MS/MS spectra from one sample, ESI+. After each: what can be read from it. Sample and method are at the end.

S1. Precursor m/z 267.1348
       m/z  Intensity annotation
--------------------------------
   70.0661        619   C4H8N+
   74.0605       1390  C3H8NO+
   84.0449        679  C4H6NO+
   86.0977        692  C5H12N+
   91.0561        547    C7H7+
   93.0737       1186
  103.0556       1284    C8H7+
  105.0698        797    C8H9+
  110.0716       2477
  120.0815      10000  C8H10N+
  121.0662       3491   C8H9O+
  122.0701        811
  123.0805        639  C8H11O+
  146.0622       2062  C9H8NO+
  151.1116        573
  158.0981       1674 C11H12N+
  160.1127        501 C11H14N+
  166.0897       1317
  167.0939        751
  188.0827        514
  202.0892        969 C12H12NO2+ (loss of CH7NO2)
  207.0902        580
  211.1484        560
Annotation?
Ion formula probably C13H19N2O4+. Likely class: Carboxylic acids and derivatives. Confidence 0.66. RT 64 s.

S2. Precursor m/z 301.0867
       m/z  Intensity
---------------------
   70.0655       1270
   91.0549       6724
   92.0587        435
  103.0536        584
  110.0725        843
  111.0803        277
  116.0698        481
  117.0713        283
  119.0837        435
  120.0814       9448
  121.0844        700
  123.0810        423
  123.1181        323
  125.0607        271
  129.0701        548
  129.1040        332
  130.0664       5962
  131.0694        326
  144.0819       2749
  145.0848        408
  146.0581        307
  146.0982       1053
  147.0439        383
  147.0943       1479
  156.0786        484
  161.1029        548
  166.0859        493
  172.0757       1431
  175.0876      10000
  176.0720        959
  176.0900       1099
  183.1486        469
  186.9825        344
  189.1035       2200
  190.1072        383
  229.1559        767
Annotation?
Fragments with one fitting formula: 146.0982 C10H12N+, 144.0819 C10H10N+, 130.0664 C9H8N+, 120.0814 C8H10N+, 91.0549 C7H7+, 70.0655 C4H8N+. Possible markers: 130.0664 (indole methylene), 120.0814 (phenylalanine immonium), 91.0549 (benzyl or tropylium). Candidate ion formulas, none certain: C12H17N2O5S+ (80% of fragment height). RT 76 s.

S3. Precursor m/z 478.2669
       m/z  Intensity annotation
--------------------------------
   70.0660       1158   C4H8N+
   86.0982        223
   98.0613        492  C5H8NO+
  116.0718       1116 C5H10NO2+
  126.0558       1315 C6H8NO2+
  127.0600        471
  138.0509        238
  141.1037       3660 C7H13N2O+
  142.1074        364
  146.0601        476
  167.1178        586
  169.0984       4651 C8H13N2O2+
  170.1009        342
  188.0719       2522 C11H10NO2+
  189.0756        332
  195.1141       2268 C10H15N2O2+
  196.1206        303
  203.1404        300
  205.0975        515
  213.1251      10000 C10H17N2O3+
  214.1273        988
  229.1550        412
  251.1380       1134 C8H19N4O5+
  266.1504       1962 C13H20N3O3+
  310.1779       7837 C15H24N3O4+
  311.1804       1776
  312.1846        212
  363.2016        331
  407.2285       1884
  408.2302        248
  478.2673        476 C23H36N5O6+ (precursor)
Best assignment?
Likely CC(N)C(=O)N1CCCC1C(=O)N1CCCC1C(=O)N1CCCC1C(=O)N1CCCC1C(=O)O or a close isomer (C23H35N5O6, [M+H]+). Likely class: Polypeptides. Confidence 0.73. RT 54 s.
Ranked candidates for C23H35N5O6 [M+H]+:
  CC(N)C(=O)N1CCCC1C(=O)N1CCCC1C(=O)N1CCCC1C(=O)N1CCCC1C(=O)O, p=0.73
  not listed, p=0.27

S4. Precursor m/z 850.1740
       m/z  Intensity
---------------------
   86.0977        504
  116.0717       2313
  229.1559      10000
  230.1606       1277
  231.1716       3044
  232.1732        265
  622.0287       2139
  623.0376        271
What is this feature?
Fragments with one fitting formula: 116.0717 C5H10NO2+, 86.0977 C5H12N+. RT 77 s.

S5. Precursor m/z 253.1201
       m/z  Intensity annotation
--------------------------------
   79.0560        352
  103.0562       1119    C8H7+
  105.0711       7456    C8H9+
  106.0739        319
  110.0718        354
  120.0813      10000  C8H10N+
  121.0662        236
  121.0872        600
  123.0832        230
  130.0699        248
  131.0493        508   C9H7O+
  132.0800        281
  134.0976        275
  146.0982        307
  148.1139        331
  162.0934        337
  166.0870       1350 C9H12NO2+ (loss of C3H5NO2)
  167.0914        414
  170.0588        239
  195.1141        676 C10H15N2O2+ (loss of C2H2O2)
  207.1124        399
  218.1191        263
  236.1300       2407
Annotation?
C12H17N2O4+; most likely C12H16N2O4 as [M+H]+. No structure assigned. Likely class: Carboxylic acids and derivatives. Confidence 0.82. RT 51 s.

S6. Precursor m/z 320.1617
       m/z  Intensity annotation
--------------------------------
   70.0659       4912   C4H8N+
   84.0825        586  C5H10N+
   98.0615        498  C5H8NO+
  105.0704        437    C8H9+
  110.0736        818
  113.0695        652
  116.0743        641
  118.0868        476 C5H12NO2+
  120.0813      10000  C8H10N+
  121.0844        807
  124.0083       1212
  129.1030        952 C6H13N2O+
  130.0641        741
  142.0206        863
  146.0599        669
  159.0751        719
  170.0599        536
  179.1091        559 C11H15O2+
  186.0280        503
  187.0330        476
  205.1211        420 C8H17N2O4+
  217.1347       4824 C13H17N2O+
  221.0919        592
  223.1101       1742 C11H15N2O3+ (loss of C5H7NO)
  245.1115        681
Which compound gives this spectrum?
Tentatively Pro-Phe-Gly, O=C(O)CNC(=O)C(Cc1ccccc1)NC(=O)C1CCCN1 or a related isomer (C16H21N3O4, [M+H]+). Confidence 0.52. RT 68 s.
Ranked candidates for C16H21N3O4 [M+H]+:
  Pro-Phe-Gly, O=C(O)CNC(=O)C(Cc1ccccc1)NC(=O)C1CCCN1, p=0.36
  not listed, p=0.64

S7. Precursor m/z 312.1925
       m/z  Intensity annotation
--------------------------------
   70.0658       4299   C4H8N+
   72.0807        492  C4H10N+
   86.0983        645  C5H12N+
   91.0545        315
  105.0678        312
  110.0726       2179  C5H8N3+
  111.0738        290
  116.0716       2463 C5H10NO2+
  119.0479        253
  136.0767        475 C8H10NO+
  137.0756        231
  138.0633        204
  156.0784       1293 C6H10N3O2+
  169.1347      10000 C9H17N2O+
  170.1393        514
  197.1325        477
  198.1318        226
  213.1250        709 C10H17N2O3+ (loss of C5H9NO)
  215.1416        526 C10H19N2O3+ (loss of C5H7NO)
What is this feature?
Tentatively Val-pro-pro, CC(C)C(N)C(=O)N1CCCC1C(=O)N1CCCC1C(=O)O or a related isomer (C15H25N3O4, [M+H]+). Confidence 0.50. RT 60 s.
Ranked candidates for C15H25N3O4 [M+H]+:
  Val-pro-pro, CC(C)C(N)C(=O)N1CCCC1C(=O)N1CCCC1C(=O)O, p=0.07
  Pro-Val-Pro, CC(C)C(NC(=O)C1CCCN1)C(=O)N1CCCC1C(=O)O, p=0.05
  not listed, p=0.88

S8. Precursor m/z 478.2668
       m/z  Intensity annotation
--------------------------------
   70.0664        662   C4H8N+
   86.0982        482  C5H12N+
   98.0619        372
  105.0719        579
  116.0722       2467 C5H10NO2+
  126.0546       2142 C4H6N4O+•
  136.0778        695 C8H10NO+
  141.1034       4873 C7H13N2O+
  142.1046        712
  167.1218        822
  169.0996       4949 C8H13N2O2+
  170.1020        771
  187.1090        514 C8H15N2O3+
  195.1137       2817 C10H15N2O2+
  196.1168        393
  197.1273        360
  203.1391        455
  204.0674        514 C11H10NO3+
  213.1251      10000 C10H17N2O3+
  214.1273       1362
  229.1559        996 C11H21N2O3+
  251.1369       1111 C8H19N4O5+
  266.1495       1720
  279.1357       1726 C14H19N2O4+
  280.1317        443 C13H18N3O4+
  284.1627        703 C13H22N3O4+
  289.1193        360
  301.1191        606
  310.1771       8721 C15H24N3O4+
  311.1775       1652 C19H23N2O2+
  312.1873        349
  363.2010        390
  381.2161        526 C18H29N4O5+ (loss of C5H7NO)
  407.2287       2417
  408.2322        789
  478.2681        751 C23H36N5O6+ (precursor)
What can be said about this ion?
Likely CC(N)C(=O)N1CCCC1C(=O)N1CCCC1C(=O)N1CCCC1C(=O)N1CCCC1C(=O)O or a close isomer (C23H35N5O6, [M+H]+). Likely class: Polypeptides. Confidence 0.72. RT 48 s.
Ranked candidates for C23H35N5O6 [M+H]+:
  CC(N)C(=O)N1CCCC1C(=O)N1CCCC1C(=O)N1CCCC1C(=O)N1CCCC1C(=O)O, p=0.72
  not listed, p=0.28

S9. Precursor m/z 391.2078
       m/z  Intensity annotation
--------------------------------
   84.0437        733
   86.0982        663  C5H12N+
   96.0442        371
  102.0558        462 C4H8NO2+
  116.0717        938 C5H10NO2+
  128.1089        646 C7H14NO+
  132.1029        859 C6H14NO2+
  136.0764        471 C8H10NO+
  144.0706        371
  149.0231       1287
  158.1172        423
  162.0917        615 C10H12NO+
  164.1069        454
  167.0852        820
  168.1009        353
  170.1175        428
  194.1192        358
  195.0776        890 C9H11N2O3+
  212.1304       1915 C11H18NO3+
  214.1516        414
  229.1530        851
  230.1403      10000 C11H20NO4+
  231.1441       2037
  242.1042        794 C11H16NO5+
  243.1398        462 C16H19O2+
  248.1506       1012 C11H22NO5+
  267.1003        375
  275.1305        628 C16H19O4+
  299.0916        436
  307.1670       3110 C16H23N2O4+ (loss of CH8O4)
  308.1689        825
  317.1052        454
  337.1802        410 C17H25N2O5+ (loss of 3 H2O)
  355.1876       2527 C17H27N2O6+ (loss of 2 H2O)
  356.1893        598
  373.1916        611
What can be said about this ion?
C17H31N2O8+; most likely C17H30N2O8 as [M+H]+. No structure assigned. Likely class: Carboxylic acids and derivatives. Confidence 0.83. RT 75 s.
Ranked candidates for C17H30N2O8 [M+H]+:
  CC(C)CC(NCC(=O)C(O)C(O)C(O)CO)C(=O)N1CCCC1C(=O)O (in silico), p=0.15
  not listed, p=0.85

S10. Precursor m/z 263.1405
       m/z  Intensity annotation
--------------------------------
   68.0496        406   C4H6N+
   70.0660      10000   C4H8N+
   71.0692        531
   81.0736        238
   84.0455       4534  C4H6NO+
   84.0826        370
   86.0973       3389  C5H12N+
   91.0555        508    C7H7+
   95.0861        476   C7H11+
  109.0648        896   C7H9O+
  111.0466        236
  114.0559        432 C5H8NO2+
  115.0563        256
  118.0650        236
  120.0818       2598  C8H10N+
  123.0825        865  C8H11O+
  128.9858        303
  130.0524        373
  132.1019        748 C6H14NO2+
  142.0506       1168 C6H8NO3+
  143.0626        262
  144.0836        673
  145.1020        236
  146.0610        300
  150.0624        466
  152.1080        324
  157.0731        256
  159.0910        378
  166.0860        450
  169.0873        986 C9H13O3+ (loss of C5H6N2)
  170.0650        360
  170.1186        339
  198.1146       1132 C10H16NO3+ (loss of C4H3N)
  203.0860        476
  244.1198        595
  263.1390        549 C14H19N2O3+ (precursor)
Identity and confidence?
Tentatively Prolylyphenylalanine, O=C(O)C(Cc1ccccc1)NC(=O)C1CCCN1 or a related isomer (C14H18N2O3, [M+H]+). Likely class: Carboxylic acids and derivatives. Confidence 0.66. RT 79 s.
Ranked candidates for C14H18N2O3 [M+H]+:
  Prolylyphenylalanine, O=C(O)C(Cc1ccccc1)NC(=O)C1CCCN1, p=0.66
  not listed, p=0.34

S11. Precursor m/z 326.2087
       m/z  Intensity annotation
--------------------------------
   70.0662       3049   C4H8N+
   71.0696        322
   84.0464        864
   86.0978       1357  C5H12N+
   91.0561        278
   98.0614        292
  105.0706        958    C8H9+
  115.0851        261
  116.0710       3091 C5H10NO2+
  117.0731        325
  120.0831        242
  122.0963        528  C8H12N+
  124.0760        225
  129.1031        375
  136.0745        225
  137.0786        244
  143.0889        242
  147.1177        303
  181.0988       1385 C9H13N2O2+
  183.1497       1044 C10H19N2O+
  195.1533        331
  209.0929        264
  211.1476        436
  213.1250      10000 C10H17N2O3+
  214.1270        861
  223.0875        244
  223.1458        225
  241.1556        430 C12H21N2O3+ (loss of C4H7NO)
  266.1450        231
  269.1550        280
Identity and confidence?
Tentatively Ile-Pro-Pro, CCC(C)C(N)C(=O)N1CCCC1C(=O)N1CCCC1C(=O)O or a related isomer (C16H27N3O4, [M+H]+). Likely class: Polypeptides. Confidence 0.52. RT 49 s.
Ranked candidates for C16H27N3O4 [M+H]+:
  Ile-Pro-Pro, CCC(C)C(N)C(=O)N1CCCC1C(=O)N1CCCC1C(=O)O, p=0.17
  Leu-Pro-Pro, CC(C)CC(N)C(=O)N1CCCC1C(=O)N1CCCC1C(=O)O, p=0.17
  not listed, p=0.66

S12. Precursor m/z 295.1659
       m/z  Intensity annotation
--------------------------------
   84.0453       2966  C4H6NO+
   84.0819        421  C5H10N+
   86.0978       2654  C5H12N+
   97.0641        204
  102.0547       1439 C4H8NO2+
  110.0709        275
  119.0484        552
  120.0819      10000  C8H10N+
  121.0850       1036
  123.0447        871  C7H7O2+
  130.0889        272
  131.0505        369
  136.0764       2903 C8H10NO+
  137.0811        411
  147.0461        709  C9H7O2+
  148.0443        209
  149.0590        419
  159.0918        243
  164.0930       1455 C6H14NO4+
  165.0542        787
  166.0874       3438 C9H12NO2+
  181.0832        254
  182.0818        911 C9H12NO3+
  186.0947        858
  231.1145        594 C13H15N2O2+ (loss of C2H8O2)
  277.1217        275
Best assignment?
Tentatively H-Leu-Tyr-OH, CC(C)CC(N)C(=O)NC(Cc1ccc(O)cc1)C(=O)O or a related isomer (C15H22N2O4, [M+H]+). Likely class: Carboxylic acids and derivatives. Confidence 0.50. RT 70 s.
Ranked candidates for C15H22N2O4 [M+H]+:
  H-Leu-Tyr-OH, CC(C)CC(N)C(=O)NC(Cc1ccc(O)cc1)C(=O)O, p=0.50
  Ile-Tyr, CCC(C)C(N)C(=O)NC(Cc1ccc(O)cc1)C(=O)O, p=0.11
  not listed, p=0.39

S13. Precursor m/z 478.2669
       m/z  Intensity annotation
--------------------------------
   70.0669       1305
   86.0975        240
   98.0625       1012
  105.0707        250
  116.0712       1082 C5H10NO2+
  126.0577       1339
  136.0778        667 C8H10NO+
  138.0535        337
  141.1036       4917 C7H13N2O+
  142.1008        302
  154.0872        302
  156.0499        275
  157.1345        255
  167.1194        955 C9H15N2O+
  169.0982       4685 C8H13N2O2+
  170.1010        702
  187.1101        892 C8H15N2O3+
  195.1137       3411 C10H15N2O2+
  196.1196        260
  203.1404        465 C9H19N2O3+
  213.1248       9463 C10H17N2O3+
  214.1266       1260
  229.1577        827 C11H21N2O3+
  251.1364       1292 C8H19N4O5+
  266.1508       1914 C13H20N3O3+
  267.1556        335
  279.1357        895 C14H19N2O4+
  284.1614        875 C13H22N3O4+
  301.1159        377
  310.1768      10000
  311.1812       1682
  363.2095        357
  381.2129        242
  407.2304       2451 C20H31N4O5+ (loss of C3H5NO)
  408.2307       1169 C21H32N2O6+•
  478.2649        462 C23H36N5O6+ (precursor)
Identity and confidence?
Likely CC(N)C(=O)N1CCCC1C(=O)N1CCCC1C(=O)N1CCCC1C(=O)N1CCCC1C(=O)O or a close isomer (C23H35N5O6, [M+H]+). Likely class: Polypeptides. Confidence 0.73. RT 49 s.
Ranked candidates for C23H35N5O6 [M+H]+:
  CC(N)C(=O)N1CCCC1C(=O)N1CCCC1C(=O)N1CCCC1C(=O)N1CCCC1C(=O)O, p=0.73
  not listed, p=0.27

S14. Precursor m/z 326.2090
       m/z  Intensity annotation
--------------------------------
   70.0662       2085   C4H8N+
   86.0978       1083  C5H12N+
   98.0595        505
  116.0703       2284
  117.0753        344
  126.0537        274
  183.1495       1196 C10H19N2O+
  195.0775        276
  211.1445        560 C11H19N2O2+
  213.1243      10000 C10H17N2O3+
  214.1283       1141
  229.0636        214
  229.1552        239
What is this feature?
Tentatively Ile-Pro-Pro, CCC(C)C(N)C(=O)N1CCCC1C(=O)N1CCCC1C(=O)O or a related isomer (C16H27N3O4, [M+H]+). Likely class: Polypeptides. Confidence 0.52. RT 81 s.
Ranked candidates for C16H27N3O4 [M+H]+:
  Ile-Pro-Pro, CCC(C)C(N)C(=O)N1CCCC1C(=O)N1CCCC1C(=O)O, p=0.18
  Leu-Pro-Pro, CC(C)CC(N)C(=O)N1CCCC1C(=O)N1CCCC1C(=O)O, p=0.18
  not listed, p=0.64

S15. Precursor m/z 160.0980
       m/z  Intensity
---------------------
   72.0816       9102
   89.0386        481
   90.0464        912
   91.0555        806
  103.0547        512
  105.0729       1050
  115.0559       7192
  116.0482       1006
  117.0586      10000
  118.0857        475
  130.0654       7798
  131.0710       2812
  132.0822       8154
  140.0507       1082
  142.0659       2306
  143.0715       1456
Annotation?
C7H14NO3+; most likely C7H13NO3 as [M+H]+. No structure assigned. Much of the strong signal is not assigned to this ion. RT 64 s.

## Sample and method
Species named by the depositors: Homo sapiens
Acquired on: maXis
Study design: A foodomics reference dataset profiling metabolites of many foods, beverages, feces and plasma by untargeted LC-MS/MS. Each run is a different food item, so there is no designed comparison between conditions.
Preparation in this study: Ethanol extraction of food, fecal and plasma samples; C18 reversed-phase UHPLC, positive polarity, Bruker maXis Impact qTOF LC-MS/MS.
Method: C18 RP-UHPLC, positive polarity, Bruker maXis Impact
Extract: ethanol
Material: pork.salami
Project: CIAO C18-LC-MS/MS Positive Polarity
MassIVE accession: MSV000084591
